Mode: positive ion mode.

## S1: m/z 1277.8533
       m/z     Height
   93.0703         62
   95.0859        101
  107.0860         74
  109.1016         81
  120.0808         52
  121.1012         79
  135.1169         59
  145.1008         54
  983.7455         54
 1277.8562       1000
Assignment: Small ions: 120.0808 C8H10N+, 109.1016 C8H13+, 107.0860 C8H11+, 95.0859 C7H11+, 93.0703 C7H9+. Often a marker: 120.0808 (phenylalanine immonium); isomers are possible. Formula: undetermined. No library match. It comes off at 617 s.

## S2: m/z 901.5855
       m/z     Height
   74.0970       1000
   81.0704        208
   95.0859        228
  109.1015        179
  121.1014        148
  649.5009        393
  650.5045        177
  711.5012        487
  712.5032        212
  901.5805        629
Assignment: Small ions: 109.1015 C8H13+, 95.0859 C7H11+, 81.0704 C6H9+. Formula: undetermined. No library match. It comes off at 614 s.

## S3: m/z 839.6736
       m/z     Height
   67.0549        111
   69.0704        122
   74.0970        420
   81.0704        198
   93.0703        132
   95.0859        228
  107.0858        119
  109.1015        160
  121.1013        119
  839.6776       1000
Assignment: Small ions: 109.1015 C8H13+, 107.0858 C8H11+, 95.0859 C7H11+, 93.0703 C7H9+, 81.0704 C6H9+, 69.0704 C5H9+. Formula: undetermined. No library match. It comes off at 618 s.

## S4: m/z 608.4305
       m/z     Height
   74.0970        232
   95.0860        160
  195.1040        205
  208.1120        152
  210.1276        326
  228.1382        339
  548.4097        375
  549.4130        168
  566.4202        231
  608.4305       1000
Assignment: Neutral losses: C2H2O to 566.4202, C2H4O2 to 548.4097. Formula candidates: C38H58NO5+ (66% of fragment height). Assuming C38H58NO5+: main product ions: 566.4202 C36H56NO4+, 548.4097 C36H54NO3+, 228.1382 C15H18NO+, 210.1276 C15H16N+, 208.1120 C15H14N+, 95.0860 C7H11+, 74.0970 C4H12N+. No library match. It comes off at 617 s.

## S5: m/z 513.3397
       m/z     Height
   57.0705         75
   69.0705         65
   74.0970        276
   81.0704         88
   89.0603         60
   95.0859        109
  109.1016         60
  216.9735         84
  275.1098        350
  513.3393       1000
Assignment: Small ions: 109.1016 C8H13+, 95.0859 C7H11+, 81.0704 C6H9+. Formula: undetermined. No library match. It comes off at 620 s.

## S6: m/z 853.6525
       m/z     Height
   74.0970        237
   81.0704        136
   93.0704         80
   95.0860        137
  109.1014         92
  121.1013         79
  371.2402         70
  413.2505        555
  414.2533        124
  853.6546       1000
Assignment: Small ions: 109.1014 C8H13+, 95.0860 C7H11+, 93.0704 C7H9+, 81.0704 C6H9+. Formula: undetermined. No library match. It comes off at 622 s.

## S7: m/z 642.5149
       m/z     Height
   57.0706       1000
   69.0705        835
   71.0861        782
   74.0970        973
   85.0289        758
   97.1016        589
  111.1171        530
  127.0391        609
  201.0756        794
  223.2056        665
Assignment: Composition C33H72NO10+; not identified further. Likely class: Organooxygen compounds. A better scan would help confirm this. Confidence 0.95. It comes off at 620 s.
Assigned peaks: 223.2056 C15H27O+; 201.0756 C9H13O5+; 127.0391 C6H7O3+; 111.1171 C8H15+; 97.1016 C7H13+; 85.0289 C4H5O2+; 71.0861 C5H11+; 69.0705 C5H9+; 57.0706 C4H9+

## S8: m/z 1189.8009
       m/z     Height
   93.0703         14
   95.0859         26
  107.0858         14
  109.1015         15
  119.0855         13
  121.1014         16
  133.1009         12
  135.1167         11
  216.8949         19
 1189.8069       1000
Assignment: Small ions: 119.0855 C9H11+, 109.1015 C8H13+, 107.0858 C8H11+, 95.0859 C7H11+, 93.0703 C7H9+. Formula: undetermined. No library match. It comes off at 619 s.

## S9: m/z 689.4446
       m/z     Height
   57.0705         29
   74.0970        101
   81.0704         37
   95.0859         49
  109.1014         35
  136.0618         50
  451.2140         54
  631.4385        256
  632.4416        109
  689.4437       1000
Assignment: Small ions: 136.0618 C5H6N5+, 109.1014 C8H13+, 95.0859 C7H11+, 81.0704 C6H9+. Often a marker: 136.0618 (protonated adenine); isomers are possible. Formula: undetermined. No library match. It comes off at 617 s.

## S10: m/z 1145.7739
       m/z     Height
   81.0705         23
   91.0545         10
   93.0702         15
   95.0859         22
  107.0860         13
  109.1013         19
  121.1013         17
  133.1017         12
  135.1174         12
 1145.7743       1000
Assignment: Small ions: 109.1013 C8H13+, 107.0860 C8H11+, 95.0859 C7H11+, 93.0702 C7H9+, 91.0545 C7H7+. Often a marker: 91.0545 (benzyl or tropylium); isomers are possible. Formula: undetermined. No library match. It comes off at 621 s.

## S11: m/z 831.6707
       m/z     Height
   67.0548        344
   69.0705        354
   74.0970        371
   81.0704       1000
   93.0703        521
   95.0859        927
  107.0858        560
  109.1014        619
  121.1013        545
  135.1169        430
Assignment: Small ions: 109.1014 C8H13+, 107.0858 C8H11+, 95.0859 C7H11+, 93.0703 C7H9+, 81.0704 C6H9+. Formula: undetermined. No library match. It comes off at 622 s.

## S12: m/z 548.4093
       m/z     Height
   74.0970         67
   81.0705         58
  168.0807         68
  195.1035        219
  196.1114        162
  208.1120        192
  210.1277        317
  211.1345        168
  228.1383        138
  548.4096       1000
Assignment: Formula: undetermined. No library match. It comes off at 618 s.

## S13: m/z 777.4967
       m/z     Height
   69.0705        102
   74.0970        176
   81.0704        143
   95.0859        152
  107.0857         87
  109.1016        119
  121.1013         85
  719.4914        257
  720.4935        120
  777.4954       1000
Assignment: Small ions: 109.1016 C8H13+, 107.0857 C8H11+, 95.0859 C7H11+, 81.0704 C6H9+, 74.0970 C4H12N+. Formula: undetermined. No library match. It comes off at 615 s.

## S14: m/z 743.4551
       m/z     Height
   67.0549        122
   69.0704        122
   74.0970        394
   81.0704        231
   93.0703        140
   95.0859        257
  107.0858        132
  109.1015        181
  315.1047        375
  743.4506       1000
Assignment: Small ions: 109.1015 C8H13+, 107.0858 C8H11+, 95.0859 C7H11+, 93.0703 C7H9+. Formula: undetermined. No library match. It comes off at 615 s.

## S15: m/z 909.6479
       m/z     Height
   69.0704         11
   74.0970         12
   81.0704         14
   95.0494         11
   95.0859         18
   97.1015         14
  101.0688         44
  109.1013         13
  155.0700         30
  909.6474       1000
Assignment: Small ions: 155.0700 C8H11O3+, 109.1013 C8H13+, 97.1015 C7H13+, 95.0859 C7H11+, 95.0494 C6H7O+, 81.0704 C6H9+, 69.0704 C5H9+. Formula: undetermined. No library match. It comes off at 621 s.

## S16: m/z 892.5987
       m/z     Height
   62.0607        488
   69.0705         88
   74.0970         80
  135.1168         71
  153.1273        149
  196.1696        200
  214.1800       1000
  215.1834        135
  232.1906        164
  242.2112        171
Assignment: Small ions: 153.1273 C10H17O+. Formula: undetermined. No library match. It comes off at 621 s.

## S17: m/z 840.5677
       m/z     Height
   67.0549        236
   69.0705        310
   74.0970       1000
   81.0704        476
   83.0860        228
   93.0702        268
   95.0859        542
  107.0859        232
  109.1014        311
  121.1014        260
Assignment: Small ions: 109.1014 C8H13+, 107.0859 C8H11+, 95.0859 C7H11+, 93.0702 C7H9+, 83.0860 C6H11+. Formula: undetermined. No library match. It comes off at 622 s.

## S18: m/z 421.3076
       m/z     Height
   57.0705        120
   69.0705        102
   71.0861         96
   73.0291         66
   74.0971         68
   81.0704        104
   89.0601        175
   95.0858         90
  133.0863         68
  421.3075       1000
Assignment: Best ion formula, uncertain: C27H42NaO2+. Another ion of the same compound would help confirm this. Confidence 0.77. It comes off at 619 s.
Assigned peaks: 421.3075 precursor; 95.0858 C7H11+; 81.0704 C6H9+; 73.0291 C3H5O2+; 71.0861 C5H11+; 69.0705 C5H9+; 57.0705 C4H9+

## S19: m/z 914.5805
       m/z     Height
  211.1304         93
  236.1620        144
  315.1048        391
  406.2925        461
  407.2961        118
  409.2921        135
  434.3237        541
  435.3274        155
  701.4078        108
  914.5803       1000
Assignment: Formula: undetermined. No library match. It comes off at 621 s.

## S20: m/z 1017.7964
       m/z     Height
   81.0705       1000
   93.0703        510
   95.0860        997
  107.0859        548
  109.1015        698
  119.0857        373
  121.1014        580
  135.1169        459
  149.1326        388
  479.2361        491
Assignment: Small ions: 149.1326 C11H17+, 119.0857 C9H11+, 109.1015 C8H13+, 107.0859 C8H11+, 95.0860 C7H11+, 93.0703 C7H9+. Formula: undetermined. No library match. It comes off at 615 s.

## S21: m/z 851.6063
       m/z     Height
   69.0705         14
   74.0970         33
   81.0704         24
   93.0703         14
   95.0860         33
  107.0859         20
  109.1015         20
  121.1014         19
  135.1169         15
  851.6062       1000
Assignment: Small ions: 109.1015 C8H13+, 107.0859 C8H11+, 95.0860 C7H11+, 93.0703 C7H9+, 81.0704 C6H9+. Formula: undetermined. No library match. It comes off at 614 s.

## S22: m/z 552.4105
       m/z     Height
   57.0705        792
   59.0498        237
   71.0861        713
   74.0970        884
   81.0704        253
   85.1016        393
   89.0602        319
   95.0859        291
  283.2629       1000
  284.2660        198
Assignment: Small ions: 95.0859 C7H11+, 89.0602 C4H9O2+, 85.1016 C6H13+, 81.0704 C6H9+. Often a marker: 89.0602 (polyethylene glycol unit); isomers are possible. Formula: undetermined. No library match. It comes off at 620 s.

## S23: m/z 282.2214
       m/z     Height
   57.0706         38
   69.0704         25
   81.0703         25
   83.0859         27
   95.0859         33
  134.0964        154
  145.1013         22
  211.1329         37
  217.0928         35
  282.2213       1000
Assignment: Likely formula C20H27N ([M+H]+, ion C20H28N+). Confidence 0.84. It comes off at 617 s.
Assigned peaks: 282.2213 precursor; 134.0964 C9H12N+; 95.0859 C7H11+; 83.0859 C6H11+; 81.0703 C6H9+; 69.0704 C5H9+; 57.0706 C4H9+

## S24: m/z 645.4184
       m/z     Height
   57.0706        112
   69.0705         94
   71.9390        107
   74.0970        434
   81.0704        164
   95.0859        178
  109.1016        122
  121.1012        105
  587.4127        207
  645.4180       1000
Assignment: Small ions: 109.1016 C8H13+, 95.0859 C7H11+, 81.0704 C6H9+. Formula: undetermined. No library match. It comes off at 618 s.

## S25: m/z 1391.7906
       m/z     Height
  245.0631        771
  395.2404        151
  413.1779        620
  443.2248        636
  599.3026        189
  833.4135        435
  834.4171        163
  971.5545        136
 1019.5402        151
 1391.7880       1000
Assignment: Formula: undetermined. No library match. It comes off at 617 s.

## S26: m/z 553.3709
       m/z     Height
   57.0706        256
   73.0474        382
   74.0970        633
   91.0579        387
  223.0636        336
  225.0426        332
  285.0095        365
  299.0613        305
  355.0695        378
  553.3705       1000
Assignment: Formula: undetermined. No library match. It comes off at 618 s.

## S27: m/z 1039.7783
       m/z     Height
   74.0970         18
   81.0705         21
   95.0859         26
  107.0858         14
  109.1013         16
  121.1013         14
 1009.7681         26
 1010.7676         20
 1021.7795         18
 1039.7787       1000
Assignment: Neutral losses: CH2O to 1009.7681. Small ions: 109.1013 C8H13+, 107.0858 C8H11+, 95.0859 C7H11+. Formula: undetermined. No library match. It comes off at 616 s.

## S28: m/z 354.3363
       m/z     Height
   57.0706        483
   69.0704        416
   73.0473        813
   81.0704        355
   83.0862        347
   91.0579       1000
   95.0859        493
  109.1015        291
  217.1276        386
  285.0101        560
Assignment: Likely formula C22H43NO2 ([M+H]+, ion C22H44NO2+). A better scan would help confirm this. Confidence 0.74. It comes off at 618 s.
Assigned peaks: 109.1015 C8H13+; 95.0859 C7H11+; 83.0862 C6H11+; 81.0704 C6H9+; 69.0704 C5H9+; 57.0706 C4H9+

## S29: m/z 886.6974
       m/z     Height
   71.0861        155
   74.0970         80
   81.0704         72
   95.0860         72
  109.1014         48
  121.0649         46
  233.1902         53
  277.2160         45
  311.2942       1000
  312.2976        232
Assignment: Likely formula C50H92O11 ([M+NH4]+, ion C50H96NO11+). Confidence 0.83. It comes off at 620 s.
Assigned peaks: 311.2942 C20H39O2+; 277.2160 C18H29O2+; 233.1902 C16H25O+; 121.0649 C8H9O+; 109.1014 C8H13+; 95.0860 C7H11+; 81.0704 C6H9+; 71.0861 C5H11+
Chance of each structure for C50H92O11 [M+NH4]+: CCCCCCCCCCCCCCCCCC(=O)OCCOCCOCCOCCOCCOCCOCCOCCOCCOc1ccc(CCCCCCCC)cc1 (53%); other (47%)

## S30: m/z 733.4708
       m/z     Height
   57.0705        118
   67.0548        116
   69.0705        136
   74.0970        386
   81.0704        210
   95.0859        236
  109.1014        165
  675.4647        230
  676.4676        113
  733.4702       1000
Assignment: Small ions: 109.1014 C8H13+, 95.0859 C7H11+, 81.0704 C6H9+, 74.0970 C4H12N+. Formula: undetermined. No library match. It comes off at 616 s.

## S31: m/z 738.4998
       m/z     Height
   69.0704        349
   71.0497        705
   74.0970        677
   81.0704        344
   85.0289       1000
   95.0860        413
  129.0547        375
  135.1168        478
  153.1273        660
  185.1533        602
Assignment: Small ions: 153.1273 C10H17O+, 129.0547 C6H9O3+, 95.0860 C7H11+, 85.0289 C4H5O2+, 81.0704 C6H9+. Formula: undetermined. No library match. It comes off at 615 s.

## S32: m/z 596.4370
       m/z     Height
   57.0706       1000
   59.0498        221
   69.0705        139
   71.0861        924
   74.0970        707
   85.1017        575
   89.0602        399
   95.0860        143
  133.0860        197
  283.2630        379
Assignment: Small ions: 95.0860 C7H11+, 89.0602 C4H9O2+, 85.1017 C6H13+. Often a marker: 89.0602 (polyethylene glycol unit); isomers are possible. Formula: undetermined. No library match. It comes off at 619 s.

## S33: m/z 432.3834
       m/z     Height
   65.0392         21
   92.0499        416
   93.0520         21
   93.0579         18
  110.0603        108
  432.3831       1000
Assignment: Tentatively the lipid FA 22:0 ester of 3-pyridinemethanol (C28H49NO2, [M+H]+). Confidence 0.51. It comes off at 619 s.
Assigned peaks: 432.3831 precursor; 110.0603 C6H8NO+; 92.0499 C6H6N+; 65.0392 C5H5+

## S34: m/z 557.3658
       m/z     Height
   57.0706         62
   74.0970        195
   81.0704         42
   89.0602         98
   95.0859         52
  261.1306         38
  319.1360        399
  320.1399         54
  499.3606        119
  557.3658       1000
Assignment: Best ion formula, uncertain: C26H49N6O7+. The call may need more than this one scan. Confidence 0.59. It comes off at 620 s.
Assigned peaks: 557.3658 precursor; 499.3606 C24H47N6O5+ loss of C2H2O2; 319.1360 C10H19N6O6+; 261.1306 C8H17N6O4+; 95.0859 C7H11+; 81.0704 C6H9+; 74.0970 C4H12N+; 57.0706 C4H9+
Chance of each structure for C26H48N6O7 [M+H]+: CCC(C)C(NC(=O)C(NC(=O)C(CCCCN)NC(=O)C(N)C(C)O)C(C)C)C(=O)N1CCCC1C(=O)O (20%); other (80%)

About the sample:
Source given for the study: environmental samples
MS platform: Q Exactive HF
Preparation in this study: Soil extracts analysed by LC-MS/MS on a Q Exactive HF in positive mode.
Method: positive mode LC-MS/MS, Q Exactive HF
Setting: forest
Material: forest soil
Project: Tuebingen Forest Soil Meta-Metabolome
MassIVE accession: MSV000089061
